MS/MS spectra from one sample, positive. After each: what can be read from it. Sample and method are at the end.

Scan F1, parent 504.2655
201.123/209 = C9H17N2O3+
187.107/142 = C8H15N2O3+
173.128/183 = C8H17N2O2+
143.118/165 = C7H15N2O+
129.102/164
86.096/1000 = C5H12N+
84.044/119 = C4H6NO+
74.060/113 = C3H8NO+
72.081/497 = C4H10N+
70.065/296 = C4H8N+
-> Tentative composition C21H38N5O9+. This ion alone may not settle the call. Retention 1.8 min.

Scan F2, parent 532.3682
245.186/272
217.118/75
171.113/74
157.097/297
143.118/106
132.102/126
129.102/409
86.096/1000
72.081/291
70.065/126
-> Small ions: 86.096 C5H12N+, 72.081 C4H10N+, 70.065 C4H8N+. Possible markers: 86.096 (leucine or isoleucine immonium). Retention 1.8 min.

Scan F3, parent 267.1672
267.167/1000 = C12H24N2NaO3+ precursor
156.077/53
154.084/310 = C6H13NNaO2+ loss of C6H11NO
129.102/42
120.081/220
110.071/120
86.096/223 = C5H12N+ loss of C7H12NNaO3
84.081/90 = C5H10N+ loss of C7H14NNaO3
72.081/127 = C4H10N+ loss of C8H14NNaO3
70.065/55 = C4H8N+ loss of C8H16NNaO3
-> Tentatively Leucylleucine, CC(C)CC(N)C(=O)NC(CC(C)C)C(=O)O or a related isomer (C12H24N2O3, [M+Na]+). Likely class: Carboxylic acids and derivatives. Retention 1.8 min.
Possible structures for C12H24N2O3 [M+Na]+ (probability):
  Isoleucylisoleucine, CCC(C)C(N)C(=O)NC(C(=O)O)C(C)CC (0.06)
  H-Ile-Leu-OH, CCC(C)C(N)C(=O)NC(CC(C)C)C(=O)O (0.04)
  Leucylleucine, CC(C)CC(N)C(=O)NC(CC(C)C)C(=O)O (0.04)
  not listed (0.86)

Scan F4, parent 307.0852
307.085/1000 = C13H15N4O3S+ precursor
241.108/125 = C13H13N4O+ loss of H2O2S
204.044/395 = C6H10N3O3S+ loss of C7H5N
184.006/236 = C7H6NO3S+ loss of C6H9N3
148.050/99 = C7H6N3O+ loss of C6H9NO2S
136.039/98 = C7H6NO2+ loss of C6H9N3OS
124.087/325 = C6H10N3+ loss of C7H5NO3S
123.079/106 = C6H9N3+•
120.044/76 = C7H6NO+ loss of C6H9N3O2S
86.096/179
-> Tentatively Cc1cc(C)nc(NS(=O)(=O)c2ccc(NC=O)cc2)n1 or a related isomer (C13H14N4O3S, [M+H]+). Likely class: Benzene and substituted derivatives. Retention 2.0 min.
Possible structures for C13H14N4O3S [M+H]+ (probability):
  Cc1cc(C)nc(NS(=O)(=O)c2ccc(NC=O)cc2)n1 (0.41)
  formylsulfamethin, Cc1cc(NS(=O)(=O)c2ccc(NC=O)cc2)nc(C)n1 (0.08)
  C=Nc1ccc(S(=O)(=O)Nc2nc(C)cc(C)n2)cc1O (in silico) (0.03)
  not listed (0.48)

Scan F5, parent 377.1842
343.129/228
323.196/461
301.117/250
263.139/232 = C14H19N2O3+ loss of CH10N2O2S
201.123/321 = C9H17N2O3+ loss of C6H12N2O2S
200.142/358
170.092/314 = C7H12N3O2+
164.107/237 = C10H14NO+
86.096/1000 = C5H12N+
70.065/727 = C4H8N+
-> Ion C15H29N4O5S+, likely [M+H]+ of C15H28N4O5S; structure open. This scan alone may not settle the call. Retention 1.8 min.

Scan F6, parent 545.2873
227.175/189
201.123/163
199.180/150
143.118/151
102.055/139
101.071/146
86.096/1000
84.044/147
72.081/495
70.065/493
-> Small ions: 102.055 C4H8NO2+, 101.071 C4H9N2O+, 86.096 C5H12N+, 84.044 C4H6NO+, 72.081 C4H10N+, 70.065 C4H8N+. Possible markers: 86.096 (leucine or isoleucine immonium), 70.065 (proline immonium). Retention 1.9 min.

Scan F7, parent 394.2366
280.136/67
230.129/68 = C13H16N3O+ loss of C7H16O4
213.160/199 = C11H21N2O2+ loss of C9H11NO3
185.165/521 = C10H21N2O+
120.081/271
118.086/90 = C5H12NO2+
87.100/76
86.096/1000 = C5H12N+
72.081/464 = C4H10N+
70.065/223 = C4H8N+
-> Ion C20H32N3O5+, likely [M+H]+ of C20H31N3O5; structure open. Likely class: Polypeptides. Retention 1.9 min.
Possible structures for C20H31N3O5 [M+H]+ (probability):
  Ile-Val-Tyr, CCC(C)C(N)C(=O)NC(C(=O)NC(Cc1ccc(O)cc1)C(=O)O)C(C)C (0.06)
  Val-Ile-Tyr, CCC(C)C(NC(=O)C(N)C(C)C)C(=O)NC(Cc1ccc(O)cc1)C(=O)O (0.05)
  not listed (0.89)

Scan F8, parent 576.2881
344.145/280 = C14H22N3O7+
215.138/210 = C10H19N2O3+
215.103/433 = C9H15N2O4+
201.123/125 = C9H17N2O3+
187.107/1000 = C8H15N2O3+
120.065/138
102.055/207 = C4H8NO2+
86.096/492 = C5H12N+
72.081/244 = C4H10N+
70.065/91 = C4H8N+
-> Ion C24H42N5O11+, likely [M+H]+ of C24H41N5O11; structure open. Retention 1.9 min.
Possible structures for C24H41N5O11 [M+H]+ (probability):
  CC(C)CC(NC(=O)C(CCC(=O)O)NC(=O)C(NC(=O)C(N)CC(=O)O)C(C)C)C(=O)NC(C(=O)O)C(C)O (in silico) (0.11)
  not listed (0.89)

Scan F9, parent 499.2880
384.224/222 = C17H30N5O5+ loss of C5H9NO2
215.139/343 = C10H19N2O3+
200.139/254 = C9H18N3O2+
183.113/296 = C9H15N2O2+
182.129/272 = C9H16N3O+
129.102/384
116.071/361 = C5H10NO2+
86.096/418 = C5H12N+
72.081/1000 = C4H10N+
70.065/832 = C4H8N+
-> Ion C22H39N6O7+, likely [M+H]+ of C22H38N6O7; structure open. Likely class: Polypeptides. Retention 1.9 min.
Possible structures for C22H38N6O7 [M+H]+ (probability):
  CC(C)C(NC(=O)C(N)CCC(N)=O)C(=O)NCC(=O)NC(C(=O)N1CCCC1C(=O)O)C(C)C (in silico) (0.12)
  not listed (0.88)

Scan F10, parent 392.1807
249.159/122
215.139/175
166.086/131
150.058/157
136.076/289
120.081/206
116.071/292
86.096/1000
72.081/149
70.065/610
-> Small ions: 116.071 C5H10NO2+, 86.096 C5H12N+, 72.081 C4H10N+, 70.065 C4H8N+. Possible markers: 86.096 (leucine or isoleucine immonium), 70.065 (proline immonium). Ranked ion formulas (unconfirmed): C19H26N3O6+ (92% of fragment height). Retention 1.9 min.

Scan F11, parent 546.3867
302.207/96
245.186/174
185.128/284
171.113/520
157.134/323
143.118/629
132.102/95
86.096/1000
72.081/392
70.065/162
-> Small ions: 86.096 C5H12N+, 72.081 C4H10N+, 70.065 C4H8N+. Possible markers: 86.096 (leucine or isoleucine immonium), 70.065 (proline immonium). Retention 1.8 min.

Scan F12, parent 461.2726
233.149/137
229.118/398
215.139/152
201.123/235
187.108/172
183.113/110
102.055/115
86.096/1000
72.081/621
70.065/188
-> Small ions: 102.055 C4H8NO2+, 86.096 C5H12N+, 72.081 C4H10N+, 70.065 C4H8N+. Possible markers: 86.096 (leucine or isoleucine immonium), 70.065 (proline immonium). Retention 1.7 min.

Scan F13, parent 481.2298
369.174/130 = C16H25N4O6+ loss of C6H8O2
201.123/100 = C9H17N2O3+
166.086/149 = C9H12NO2+
157.134/158 = C8H17N2O+
136.076/222 = C8H10NO+
120.081/460
110.071/134 = C5H8N3+
86.096/1000 = C5H12N+
72.081/468 = C4H10N+
70.065/290 = C4H8N+
-> Ion C22H33N4O8+, likely [M+H]+ of C22H32N4O8; structure open. Likely class: Polypeptides. Retention 1.9 min.

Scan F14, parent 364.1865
263.139/350 = C14H19N2O3+ loss of C4H7NO2
199.107/153 = C9H15N2O3+ loss of C9H11NO2
171.113/211 = C8H15N2O2+ loss of C10H11NO3
157.097/168 = C7H13N2O2+
120.081/121
110.071/98 = C5H8N3+
86.096/417 = C5H12N+
74.060/112 = C3H8NO+
72.081/161 = C4H10N+
70.065/1000 = C4H8N+
-> Likely Thr-Pro-Phe, CC(O)C(N)C(=O)N1CCCC1C(=O)NC(Cc1ccccc1)C(=O)O or a close isomer (C18H25N3O5, [M+H]+). Likely class: Polypeptides. Retention 1.9 min.
Possible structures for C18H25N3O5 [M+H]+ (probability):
  Thr-Pro-Phe, CC(O)C(N)C(=O)N1CCCC1C(=O)NC(Cc1ccccc1)C(=O)O (0.72)
  not listed (0.28)

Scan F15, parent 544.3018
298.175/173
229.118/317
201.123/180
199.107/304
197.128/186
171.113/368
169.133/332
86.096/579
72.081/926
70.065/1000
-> Small ions: 86.096 C5H12N+, 72.081 C4H10N+, 70.065 C4H8N+. Possible markers: 86.096 (leucine or isoleucine immonium), 70.065 (proline immonium). Retention 1.9 min.

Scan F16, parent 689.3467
258.108/844
230.113/601
212.103/694 = C9H14N3O3+
201.087/756 = C8H13N2O4+
132.102/650 = C6H14NO2+
129.066/527 = C5H9N2O2+
102.055/852 = C4H8NO2+
101.071/633 = C4H9N2O+
86.096/1000 = C5H12N+
84.044/531 = C4H6NO+
-> Tentative composition C28H49N8O12+. Retention 1.7 min.

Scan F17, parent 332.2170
233.149/431 = C10H21N2O4+ loss of C5H9NO
201.123/601 = C9H17N2O3+ loss of C6H13NO2
173.128/685 = C8H17N2O2+ loss of C7H13NO3
146.117/387 = C7H16NO2+ loss of C8H14N2O3
132.102/187 = C6H14NO2+
128.107/365 = C7H14NO+
123.044/259 = C7H7O2+
86.096/824 = C5H12N+
74.060/403 = C3H8NO+
72.081/1000 = C4H10N+
-> Ion C15H30N3O5+, likely [M+H]+ of C15H29N3O5; structure open. Retention 1.9 min.
Possible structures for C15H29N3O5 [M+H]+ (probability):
  Leu-Thr-Val, CC(C)CC(N)C(=O)NC(C(=O)NC(C(=O)O)C(C)C)C(C)O (0.07)
  Val-Thr-Leu, CC(C)CC(NC(=O)C(NC(=O)C(N)C(C)C)C(C)O)C(=O)O (0.07)
  not listed (0.86)

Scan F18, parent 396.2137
215.139/256 = C10H19N2O3+ loss of C9H11NO3
188.147/102
187.144/1000 = C9H19N2O2+
136.076/152 = C8H10NO+
120.081/177
101.071/157 = C4H9N2O+
86.096/664 = C5H12N+
74.060/110 = C3H8NO+
72.081/192 = C4H10N+
70.065/219 = C4H8N+
-> Ion C19H30N3O6+, likely [M+H]+ of C19H29N3O6; structure open. Likely class: Polypeptides. Retention 1.8 min.
Possible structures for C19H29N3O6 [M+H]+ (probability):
  Thr-Leu-Tyr, CC(C)CC(NC(=O)C(N)C(C)O)C(=O)NC(Cc1ccc(O)cc1)C(=O)O (0.27)
  Thr-Ile-Tyr, CCC(C)C(NC(=O)C(N)C(C)O)C(=O)NC(Cc1ccc(O)cc1)C(=O)O (0.11)
  not listed (0.62)

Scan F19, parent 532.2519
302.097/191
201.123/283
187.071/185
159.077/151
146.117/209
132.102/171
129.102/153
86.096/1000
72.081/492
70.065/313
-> Small ions: 86.096 C5H12N+, 72.081 C4H10N+, 70.065 C4H8N+. Possible markers: 86.096 (leucine or isoleucine immonium), 70.065 (proline immonium). Retention 1.9 min.

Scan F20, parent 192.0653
192.065/114 = C10H10NO3+ precursor
147.063/109
146.060/1000 = C9H8NO+ loss of CH2O2
-> Tentatively 5-hydroxyindole-3-acetic acid, O=C(O)Cc1c[nH]c2ccc(O)cc12 (C10H9NO3, [M+H]+). Retention 2.0 min.
Possible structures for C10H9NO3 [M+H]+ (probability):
  5-hydroxyindole-3-acetic acid, O=C(O)Cc1c[nH]c2ccc(O)cc12 (0.52)
  (2-oxo-2,3-dihydro-1H-indol-3-yl)acetic acid, O=C(O)CC1C(O)=Nc2ccccc21 (0.04)
  not listed (0.44)

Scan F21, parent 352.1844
221.092/112 = C11H13N2O3+ loss of C6H13NO2
193.097/771 = C10H13N2O2+ loss of C7H13NO3
136.076/734 = C8H10NO+
132.102/150 = C6H14NO2+
129.102/141
120.081/341
86.096/1000 = C5H12N+
84.081/133 = C5H10N+
72.081/175 = C4H10N+
70.065/218 = C4H8N+
-> Tentatively Gly-Tyr-Ile, CCC(C)C(NC(=O)C(Cc1ccc(O)cc1)NC(=O)CN)C(=O)O or a related isomer (C17H25N3O5, [M+H]+). Retention 1.9 min.
Possible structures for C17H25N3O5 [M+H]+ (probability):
  Gly-Tyr-Ile, CCC(C)C(NC(=O)C(Cc1ccc(O)cc1)NC(=O)CN)C(=O)O (0.08)
  Gly-Tyr-Leu, CC(C)CC(NC(=O)C(Cc1ccc(O)cc1)NC(=O)CN)C(=O)O (0.05)
  Gly-Leu-Tyr, CC(C)CC(NC(=O)CN)C(=O)NC(Cc1ccc(O)cc1)C(=O)O (0.04)
  not listed (0.83)

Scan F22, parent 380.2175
235.144/358 = C13H19N2O2+ loss of C6H11NO3
233.165/351 = C14H21N2O+ loss of C5H9NO4
201.123/131 = C9H17N2O3+ loss of C10H13NO2
136.076/587 = C8H10NO+
129.102/124
120.081/747
86.096/1000 = C5H12N+
84.081/119 = C5H10N+
72.081/358 = C4H10N+
70.065/399 = C4H8N+
-> Tentatively Leu-Phe-Thr, CC(C)CC(N)C(=O)NC(Cc1ccccc1)C(=O)NC(C(=O)O)C(C)O or a related isomer (C19H29N3O5, [M+H]+). Likely class: Polypeptides. Retention 1.9 min.
Possible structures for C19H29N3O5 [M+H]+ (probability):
  Ile-Phe-Thr, CCC(C)C(N)C(=O)NC(Cc1ccccc1)C(=O)NC(C(=O)O)C(C)O (0.22)
  Leu-Phe-Thr, CC(C)CC(N)C(=O)NC(Cc1ccccc1)C(=O)NC(C(=O)O)C(C)O (0.19)
  not listed (0.59)

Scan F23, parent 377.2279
323.196/1000 = C17H27N2O4+ loss of 3 H2O
263.139/322 = C14H19N2O3+ loss of C3H14O4
201.123/546 = C9H17N2O3+ loss of C8H16O4
200.128/651 = C10H18NO3+ loss of C7H15NO4
185.092/459 = C8H13N2O3+ loss of C9H20O4
170.092/261
164.107/490 = C10H14NO+
104.053/341
86.096/843 = C5H12N+
70.065/954 = C4H8N+
-> Ion C17H33N2O7+, likely [M+H]+ of C17H32N2O7; structure open. Retention 1.9 min.

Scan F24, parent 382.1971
201.123/232 = C9H17N2O3+ loss of C9H11NO3
182.081/147 = C9H12NO3+
173.128/1000 = C8H17N2O2+
136.076/226 = C8H10NO+
120.081/140
110.071/219 = C5H8N3+
86.097/658 = C5H12N+
84.081/136 = C5H10N+
72.081/210 = C4H10N+
70.065/256 = C4H8N+
-> Ion C18H28N3O6+, likely [M+H]+ of C18H27N3O6; structure open. Likely class: Polypeptides. Retention 1.9 min.
Possible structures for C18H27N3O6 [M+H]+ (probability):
  Ser-Leu-Tyr, CC(C)CC(NC(=O)C(N)CO)C(=O)NC(Cc1ccc(O)cc1)C(=O)O (0.30)
  Ser-Ile-Tyr, CCC(C)C(NC(=O)C(N)CO)C(=O)NC(Cc1ccc(O)cc1)C(=O)O (0.12)
  not listed (0.58)

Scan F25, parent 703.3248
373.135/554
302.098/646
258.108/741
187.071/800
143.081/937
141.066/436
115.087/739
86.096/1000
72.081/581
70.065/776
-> Small ions: 141.066 C6H9N2O2+, 115.087 C5H11N2O+, 86.096 C5H12N+, 72.081 C4H10N+, 70.065 C4H8N+. Possible markers: 86.096 (leucine or isoleucine immonium), 70.065 (proline immonium). Retention 1.8 min.

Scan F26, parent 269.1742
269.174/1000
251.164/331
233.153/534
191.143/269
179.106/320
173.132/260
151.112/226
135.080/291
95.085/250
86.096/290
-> Neutral losses: H2O to 251.164, 2 H2O to 233.153. Small ions: 95.085 C7H11+, 86.096 C5H12N+. Possible markers: 86.096 (leucine or isoleucine immonium). Retention 2.0 min.

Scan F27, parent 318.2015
205.118/143 = C8H17N2O4+ loss of C6H11NO
201.123/302 = C9H17N2O3+ loss of C5H11NO2
187.108/207 = C8H15N2O3+ loss of C6H13NO2
173.128/930 = C8H17N2O2+ loss of C6H11NO3
159.113/750 = C7H15N2O2+ loss of C7H13NO3
146.117/152 = C7H16NO2+ loss of C7H12N2O3
120.081/154
87.055/132 = C3H7N2O+
86.096/1000 = C5H12N+
72.081/267 = C4H10N+
-> Tentatively Ser-Val-Leu, CC(C)CC(NC(=O)C(NC(=O)C(N)CO)C(C)C)C(=O)O or a related isomer (C14H27N3O5, [M+H]+). Likely class: Carboxylic acids and derivatives. Retention 1.8 min.
Possible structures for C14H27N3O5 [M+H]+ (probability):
  Ser-Val-Ile, CCC(C)C(NC(=O)C(NC(=O)C(N)CO)C(C)C)C(=O)O (0.20)
  Ser-Val-Leu, CC(C)CC(NC(=O)C(NC(=O)C(N)CO)C(C)C)C(=O)O (0.15)
  Ser-Leu-Val, CC(C)CC(NC(=O)C(N)CO)C(=O)NC(C(=O)O)C(C)C (0.07)
  not listed (0.58)

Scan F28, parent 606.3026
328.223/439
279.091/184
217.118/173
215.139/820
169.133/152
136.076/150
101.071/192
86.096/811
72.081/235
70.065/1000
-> Small ions: 101.071 C4H9N2O+, 86.096 C5H12N+, 72.081 C4H10N+, 70.065 C4H8N+. Possible markers: 86.096 (leucine or isoleucine immonium), 70.065 (proline immonium). Retention 2.0 min.

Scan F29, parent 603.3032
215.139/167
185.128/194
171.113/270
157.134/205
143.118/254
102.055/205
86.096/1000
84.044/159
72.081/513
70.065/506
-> Small ions: 102.055 C4H8NO2+, 86.096 C5H12N+, 84.044 C4H6NO+, 72.081 C4H10N+, 70.065 C4H8N+. Possible markers: 86.096 (leucine or isoleucine immonium), 84.044 (glutamate or glutamine fragment), 70.065 (proline immonium). Retention 1.8 min.

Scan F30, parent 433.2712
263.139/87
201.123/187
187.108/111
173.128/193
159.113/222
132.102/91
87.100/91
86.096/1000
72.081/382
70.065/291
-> Small ions: 86.096 C5H12N+, 72.081 C4H10N+, 70.065 C4H8N+. Possible markers: 86.096 (leucine or isoleucine immonium), 70.065 (proline immonium). Retention 2.0 min.

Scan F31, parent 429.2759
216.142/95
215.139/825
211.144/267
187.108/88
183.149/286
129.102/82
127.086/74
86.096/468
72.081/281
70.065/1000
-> Possibly a dimer of the ion at 215.139. Small ions: 86.096 C5H12N+, 72.081 C4H10N+, 70.065 C4H8N+. Possible markers: 86.096 (leucine or isoleucine immonium), 70.065 (proline immonium). Retention 1.8 min.

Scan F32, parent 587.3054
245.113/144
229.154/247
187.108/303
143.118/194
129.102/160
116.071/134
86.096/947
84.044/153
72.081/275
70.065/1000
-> Small ions: 116.071 C5H10NO2+, 86.096 C5H12N+, 84.044 C4H6NO+, 72.081 C4H10N+, 70.065 C4H8N+. Possible markers: 86.096 (leucine or isoleucine immonium), 84.044 (glutamate or glutamine fragment), 70.065 (proline immonium). Retention 1.8 min.

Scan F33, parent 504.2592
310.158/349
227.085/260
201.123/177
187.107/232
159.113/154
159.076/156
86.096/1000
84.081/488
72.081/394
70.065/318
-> Small ions: 86.096 C5H12N+, 84.081 C5H10N+, 72.081 C4H10N+, 70.065 C4H8N+. Possible markers: 86.096 (leucine or isoleucine immonium), 84.081 (lysine or pipecolate immonium), 70.065 (proline immonium). Retention 2.0 min.

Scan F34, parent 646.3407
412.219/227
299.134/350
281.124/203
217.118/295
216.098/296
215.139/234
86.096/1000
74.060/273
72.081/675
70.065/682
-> Small ions: 86.096 C5H12N+, 74.060 C3H8NO+, 72.081 C4H10N+, 70.065 C4H8N+. Possible markers: 86.096 (leucine or isoleucine immonium), 70.065 (proline immonium). Retention 1.9 min.

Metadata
Organism or sample type: Mus musculus
Instrument: Q Exactive
Method: C18 UHPLC, Q Exactive, positive mode
Strain: C57BL/6N
Material: feces
Data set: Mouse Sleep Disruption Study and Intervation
Keywords: Sleep Disruption
